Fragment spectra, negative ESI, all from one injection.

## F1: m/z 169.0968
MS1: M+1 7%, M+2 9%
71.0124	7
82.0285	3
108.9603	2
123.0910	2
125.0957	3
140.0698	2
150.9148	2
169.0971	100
The ion is C8H13N2O2-. This scan alone may not settle the call. It comes off at 1.4 min. CE 35.

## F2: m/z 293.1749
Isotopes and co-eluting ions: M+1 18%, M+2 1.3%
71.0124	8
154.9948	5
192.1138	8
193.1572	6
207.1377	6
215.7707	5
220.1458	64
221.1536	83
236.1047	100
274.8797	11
Tentatively CC(C)(C)C1=CC(O)(CCC(=O)O)C=C(C(C)(C)C)C1=O or a related isomer (C17H26O4, [M-H]-). (p = 0.52). It comes off at 1.2 min. CE 35.
Annotated peaks: 220.1458 = C14H20O2-• | 221.1536 = C14H21O2- loss of C3H4O2 | 236.1047 = C13H16O4-•
Ranked candidates for C17H26O4 [M-H]-: 0.34 CC(C)(C)C1=CC(O)(CCC(=O)O)C=C(C(C)(C)C)C1=O | 0.10 2-(3,5-ditert-butyl-4-hydroxyphenoxy)propanoic acid, CC(Oc1cc(C(C)(C)C)c(O)c(C(C)(C)C)c1)C(=O)O | 0.56 not listed

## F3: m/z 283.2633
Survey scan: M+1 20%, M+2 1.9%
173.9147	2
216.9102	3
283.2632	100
The ion is C18H35O2-. This scan alone may not settle the call. It comes off at 1.2 min. CE 35.

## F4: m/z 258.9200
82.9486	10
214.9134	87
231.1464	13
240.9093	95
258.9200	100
Reads as inorganic or metal-containing ion. (p = 0.65). It comes off at 0.8 min. CE 35.

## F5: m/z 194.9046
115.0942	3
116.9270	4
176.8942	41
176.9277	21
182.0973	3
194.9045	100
Reads as inorganic or metal-containing ion. This scan alone may not settle the call. (p = 0.78). It comes off at 1.5 min. CE 35.

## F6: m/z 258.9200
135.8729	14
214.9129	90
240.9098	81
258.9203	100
Reads as inorganic or metal-containing ion. This scan alone may not settle the call. (p = 0.78). It comes off at 1.3 min. CE 35.

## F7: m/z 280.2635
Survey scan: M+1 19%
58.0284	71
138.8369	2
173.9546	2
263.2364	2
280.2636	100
Tentative composition C18H34NO-. It comes off at 1.7 min. CE 35.

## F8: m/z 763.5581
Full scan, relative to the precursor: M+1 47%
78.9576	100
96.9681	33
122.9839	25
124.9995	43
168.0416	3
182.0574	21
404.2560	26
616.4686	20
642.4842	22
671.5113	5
Tentative composition C40H80N2O9P-. It comes off at 1.9 min. CE 35.

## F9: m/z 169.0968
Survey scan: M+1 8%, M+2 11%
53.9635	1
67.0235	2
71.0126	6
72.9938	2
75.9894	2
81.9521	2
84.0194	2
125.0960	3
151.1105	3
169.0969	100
Tentative composition C8H13N2O2-. The call may need more than this one scan. It comes off at 0.6 min. CE 35.

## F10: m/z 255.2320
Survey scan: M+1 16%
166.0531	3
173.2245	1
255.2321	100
The ion is C16H31O2-. This scan alone may not settle the call. It comes off at 0.5 min. CE 35.

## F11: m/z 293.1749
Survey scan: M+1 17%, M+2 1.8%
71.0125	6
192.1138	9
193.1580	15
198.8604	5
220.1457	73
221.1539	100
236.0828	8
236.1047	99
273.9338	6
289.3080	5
Likely CC(C)(C)C1=CC(O)(CCC(=O)O)C=C(C(C)(C)C)C1=O or a close isomer (C17H26O4, [M-H]-). Likely class: Prenol lipids. (p = 0.80). It comes off at 0.4 min. CE 35.
Annotated peaks: 220.1457 = C14H20O2-• | 221.1539 = C14H21O2- loss of C3H4O2 | 236.1047 = C13H16O4-•
Ranked candidates for C17H26O4 [M-H]-: 0.43 CC(C)(C)C1=CC(O)(CCC(=O)O)C=C(C(C)(C)C)C1=O | 0.57 not listed

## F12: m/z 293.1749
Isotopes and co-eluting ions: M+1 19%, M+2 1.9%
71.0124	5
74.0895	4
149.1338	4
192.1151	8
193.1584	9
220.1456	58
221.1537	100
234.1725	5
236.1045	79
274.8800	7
Tentatively CC(C)(C)C1=CC(O)(CCC(=O)O)C=C(C(C)(C)C)C1=O or a related isomer (C17H26O4, [M-H]-). (p = 0.52). It comes off at 0.8 min. CE 35.
Annotated peaks: 149.1338 = C11H17- | 221.1537 = C14H21O2- loss of C3H4O2 | 236.1045 = C13H16O4-•
Ranked candidates for C17H26O4 [M-H]-: 0.34 CC(C)(C)C1=CC(O)(CCC(=O)O)C=C(C(C)(C)C)C1=O | 0.10 2-(3,5-ditert-butyl-4-hydroxyphenoxy)propanoic acid, CC(Oc1cc(C(C)(C)C)c(O)c(C(C)(C)C)c1)C(=O)O | 0.56 not listed

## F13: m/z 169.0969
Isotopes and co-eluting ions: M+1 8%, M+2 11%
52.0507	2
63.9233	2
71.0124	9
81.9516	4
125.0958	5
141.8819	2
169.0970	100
Tentative composition C8H13N2O2-. The call may need more than this one scan. It comes off at 1.0 min. CE 35.

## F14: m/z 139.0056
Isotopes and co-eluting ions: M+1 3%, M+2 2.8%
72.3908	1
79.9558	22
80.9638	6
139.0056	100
Reads as inorganic or metal-containing ion. This scan alone may not settle the call. (p = 0.78). It comes off at 1.4 min. CE 35.

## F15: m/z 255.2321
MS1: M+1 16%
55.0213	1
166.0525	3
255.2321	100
The ion is C16H31O2-. This scan alone may not settle the call. It comes off at 0.1 min. CE 35.

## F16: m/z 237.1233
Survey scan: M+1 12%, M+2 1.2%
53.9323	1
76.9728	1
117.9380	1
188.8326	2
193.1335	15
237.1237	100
The ion is C12H17N2O3-. This scan alone may not settle the call. It comes off at 1.1 min. CE 35.

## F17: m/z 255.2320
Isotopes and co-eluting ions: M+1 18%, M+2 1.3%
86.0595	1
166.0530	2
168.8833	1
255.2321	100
Tentative composition C16H31O2-. It comes off at 1.3 min. CE 35.

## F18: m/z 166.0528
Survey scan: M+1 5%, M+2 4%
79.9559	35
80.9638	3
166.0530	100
Reads as inorganic or metal-containing ion. This scan alone may not settle the call. (p = 0.78). It comes off at 1.8 min. CE 35.

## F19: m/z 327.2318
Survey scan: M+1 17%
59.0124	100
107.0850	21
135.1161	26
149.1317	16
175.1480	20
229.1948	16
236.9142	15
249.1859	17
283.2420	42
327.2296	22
The ion is C22H31O2-. This scan alone may not settle the call. It comes off at 1.7 min. CE 35.

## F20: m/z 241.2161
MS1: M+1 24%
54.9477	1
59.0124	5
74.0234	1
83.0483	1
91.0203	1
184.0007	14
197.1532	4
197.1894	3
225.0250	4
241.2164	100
Tentative composition C15H29O2-. It comes off at 1.8 min. CE 35.

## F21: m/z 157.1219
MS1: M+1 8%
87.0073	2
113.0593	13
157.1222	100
Tentative composition C9H17O2-. This scan alone may not settle the call. It comes off at 0.3 min. CE 35.

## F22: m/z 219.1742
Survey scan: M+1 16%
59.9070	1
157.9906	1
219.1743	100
The ion is C15H23O-. This scan alone may not settle the call. It comes off at 0.2 min. CE 35.

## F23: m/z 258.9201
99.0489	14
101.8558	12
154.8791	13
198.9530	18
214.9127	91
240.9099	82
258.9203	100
Reads as inorganic or metal-containing ion. (p = 0.65). It comes off at 0.4 min. CE 35.

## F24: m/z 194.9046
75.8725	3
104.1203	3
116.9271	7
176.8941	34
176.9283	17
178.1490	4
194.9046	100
Reads as inorganic or metal-containing ion. (p = 0.80). It comes off at 1.0 min. CE 35.

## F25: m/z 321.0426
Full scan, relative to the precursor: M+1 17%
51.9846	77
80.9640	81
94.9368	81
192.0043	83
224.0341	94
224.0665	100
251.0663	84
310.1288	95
Tentative composition C15H13O6S-. This scan alone may not settle the call. Much of the strong signal is not assigned to this ion. It comes off at 1.9 min. CE 35.

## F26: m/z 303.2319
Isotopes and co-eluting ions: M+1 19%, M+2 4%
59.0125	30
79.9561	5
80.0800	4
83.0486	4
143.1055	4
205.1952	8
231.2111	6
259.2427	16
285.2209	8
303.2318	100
The ion is C20H31O2-. This scan alone may not settle the call. It comes off at 1.6 min. CE 35.

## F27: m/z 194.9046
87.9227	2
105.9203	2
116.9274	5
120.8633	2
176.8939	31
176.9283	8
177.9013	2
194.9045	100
Reads as inorganic or metal-containing ion. (p = 0.80). It comes off at 0.3 min. CE 35.

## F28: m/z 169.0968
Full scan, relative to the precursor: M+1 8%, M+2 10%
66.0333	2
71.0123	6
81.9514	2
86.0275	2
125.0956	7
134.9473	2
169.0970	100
The ion is C8H13N2O2-. This scan alone may not settle the call. It comes off at 0.2 min. CE 35.

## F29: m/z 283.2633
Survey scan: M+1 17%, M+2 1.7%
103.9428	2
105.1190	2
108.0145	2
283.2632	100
The ion is C18H35O2-. It comes off at 0.8 min. CE 35.

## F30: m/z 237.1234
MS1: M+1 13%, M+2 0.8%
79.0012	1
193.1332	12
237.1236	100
Tentative composition C12H17N2O3-. This scan alone may not settle the call. It comes off at 0.2 min. CE 35.

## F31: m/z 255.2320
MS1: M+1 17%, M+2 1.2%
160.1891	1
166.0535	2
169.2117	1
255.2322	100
The ion is C16H31O2-. It comes off at 0.9 min. CE 35.

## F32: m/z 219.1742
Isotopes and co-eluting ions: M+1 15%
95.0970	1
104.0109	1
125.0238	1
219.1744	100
Tentative composition C15H23O-. It comes off at 1.1 min. CE 35.

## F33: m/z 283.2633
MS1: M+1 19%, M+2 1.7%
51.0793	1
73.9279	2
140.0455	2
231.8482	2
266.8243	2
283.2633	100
The ion is C18H35O2-. It comes off at 1.6 min. CE 35.

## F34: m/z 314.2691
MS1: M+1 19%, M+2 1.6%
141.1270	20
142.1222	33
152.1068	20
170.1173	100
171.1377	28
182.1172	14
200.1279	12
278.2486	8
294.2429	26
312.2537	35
The ion is C18H36NO3-. It comes off at 1.9 min. CE 35.

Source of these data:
Source: Mus musculus
Mass spectrometer: Thermo Q Exactive Orbitrap
Method: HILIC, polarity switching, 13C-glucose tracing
Material: placenta
Genotype: wild type
Sample: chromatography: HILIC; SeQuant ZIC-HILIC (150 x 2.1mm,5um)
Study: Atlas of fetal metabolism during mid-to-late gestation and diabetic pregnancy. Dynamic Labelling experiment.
